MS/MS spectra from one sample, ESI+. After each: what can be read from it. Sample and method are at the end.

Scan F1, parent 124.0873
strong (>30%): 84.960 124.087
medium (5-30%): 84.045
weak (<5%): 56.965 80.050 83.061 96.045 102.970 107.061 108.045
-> Best ion formula, uncertain: C6H10N3+. The call may need more than this one scan. RT 5.4 min.

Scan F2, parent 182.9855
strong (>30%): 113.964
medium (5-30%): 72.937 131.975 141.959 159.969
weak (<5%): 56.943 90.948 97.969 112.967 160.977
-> Likely inorganic or metal-containing ion. (p = 0.80). RT 5.5 min.

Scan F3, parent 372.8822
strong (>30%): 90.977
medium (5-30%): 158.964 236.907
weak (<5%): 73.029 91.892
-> Likely inorganic or metal-containing ion. (p = 0.80). RT 5.4 min.

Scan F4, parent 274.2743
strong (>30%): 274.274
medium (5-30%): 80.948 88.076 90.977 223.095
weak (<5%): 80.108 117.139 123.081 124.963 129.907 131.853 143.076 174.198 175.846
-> Best ion formula, uncertain: C16H36NO2+. RT 5.2 min.

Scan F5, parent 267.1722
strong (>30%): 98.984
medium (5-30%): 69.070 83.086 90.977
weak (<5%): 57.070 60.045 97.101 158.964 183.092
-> Tentatively Tributyl phosphate, CCCCOP(=O)(OCCCC)OCCCC (C12H27O4P, [M+H]+). Class: Organic phosphoric acids and derivatives. (p = 0.60). RT 5.3 min.
Ranked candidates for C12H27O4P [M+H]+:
- Tributyl phosphate, CCCCOP(=O)(OCCCC)OCCCC, p=0.60
- Triisobutyl phosphate, CC(C)COP(=O)(OCC(C)C)OCC(C)C, p=0.06
- not listed, p=0.34
Peak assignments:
- 98.984 H4O4P+
- 97.101 C7H13+
- 83.086 C6H11+
- 69.070 C5H9+
- 57.070 C4H9+

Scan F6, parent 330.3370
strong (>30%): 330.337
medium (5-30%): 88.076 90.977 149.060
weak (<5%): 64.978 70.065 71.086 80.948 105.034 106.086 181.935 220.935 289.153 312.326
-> The ion is C20H44NO2+. RT 5.3 min.

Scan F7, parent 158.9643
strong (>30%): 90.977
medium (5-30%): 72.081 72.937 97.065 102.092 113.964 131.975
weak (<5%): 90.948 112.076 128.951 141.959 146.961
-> Likely inorganic or metal-containing ion. (p = 0.80). RT 5.5 min.

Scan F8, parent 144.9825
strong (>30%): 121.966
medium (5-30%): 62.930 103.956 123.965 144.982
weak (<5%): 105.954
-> Likely inorganic or metal-containing ion. (p = 0.80). RT 5.4 min.

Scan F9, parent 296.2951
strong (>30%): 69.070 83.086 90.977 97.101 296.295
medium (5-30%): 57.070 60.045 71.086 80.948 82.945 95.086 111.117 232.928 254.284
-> Likely formula C19H37NO ([M+H]+, ion C19H38NO+). (p = 0.74). RT 5.3 min.
Peak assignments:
- 296.295 C19H38NO+ (precursor)
- 254.284 C17H36N+ (loss of C2H2O)
- 111.117 C8H15+
- 97.101 C7H13+
- 95.086 C7H11+
- 83.086 C6H11+
- 71.086 C5H11+
- 69.070 C5H9+
- 60.045 C2H6NO+
- 57.070 C4H9+

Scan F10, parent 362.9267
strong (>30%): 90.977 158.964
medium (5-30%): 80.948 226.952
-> Likely inorganic or metal-containing ion. (p = 0.80). RT 5.4 min.

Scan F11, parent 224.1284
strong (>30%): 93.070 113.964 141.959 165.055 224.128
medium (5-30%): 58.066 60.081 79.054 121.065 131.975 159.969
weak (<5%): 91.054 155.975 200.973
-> The ion is C12H18NO3+. (p = 1.00). RT 5.3 min.
Peak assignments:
- 224.128 C12H18NO3+ (precursor)
- 165.055 C9H9O3+ (loss of C3H9N)
- 121.065 C8H9O+
- 93.070 C7H9+
- 91.054 C7H7+
- 79.054 C6H7+
- 60.081 C3H10N+
- 58.066 C3H8N+

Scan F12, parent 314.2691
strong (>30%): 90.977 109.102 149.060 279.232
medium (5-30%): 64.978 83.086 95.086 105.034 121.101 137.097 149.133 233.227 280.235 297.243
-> Likely formula C18H32O3 ([M+NH4]+, ion C18H36NO3+). RT 5.4 min.

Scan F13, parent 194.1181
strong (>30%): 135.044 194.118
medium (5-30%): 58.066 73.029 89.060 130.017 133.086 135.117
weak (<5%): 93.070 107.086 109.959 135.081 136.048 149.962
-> Best ion formula, uncertain: C11H16NO2+. (p = 0.80). RT 5.2 min.
Ranked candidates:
- (3-carboxyphenyl)methyl-trimethylazanium, C[N+](C)(C)Cc1cccc(C(=O)O)c1 as [M]+, p=0.30
- (4-carboxyphenyl)methyl-trimethylazanium, C[N+](C)(C)Cc1ccc(C(=O)O)cc1 as [M]+, p=0.17
- 1,3-Benzodioxolylbutanamine, CCC(N)Cc1ccc2c(c1)OCO2 as [M+H]+, p=0.07
- not listed, p=0.46
Peak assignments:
- 194.118 C11H16NO2+ (precursor)
- 135.117 C10H15+ (loss of CHNO2)
- 135.081 C9H11O+ (loss of C2H5NO)
- 135.044 C8H7O2+ (loss of C3H9N)
- 107.086 C8H11+ (loss of C3H5NO2)
- 93.070 C7H9+
- 73.029 C3H5O2+
- 58.066 C3H8N+

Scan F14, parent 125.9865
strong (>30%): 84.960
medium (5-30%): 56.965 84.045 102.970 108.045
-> Probably not a sample metabolite as such: calcium adduct ion, CaC3H4NO2+. (p = 0.65). RT 5.4 min.

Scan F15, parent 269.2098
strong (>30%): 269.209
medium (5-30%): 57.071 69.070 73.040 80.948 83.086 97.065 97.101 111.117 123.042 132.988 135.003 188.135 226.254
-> Small ions: 111.117 C8H15+, 97.101 C7H13+, 97.065 C6H9O+, 83.086 C6H11+, 69.070 C5H9+, 57.071 C4H9+. RT 5.4 min.

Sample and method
Mass spectrometer: Q Exactive
Study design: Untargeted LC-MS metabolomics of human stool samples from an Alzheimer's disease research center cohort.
This injection: run type: blank
Dataset: U19 Stanford ADRC Samples
Tags: metabolomics, stool samples
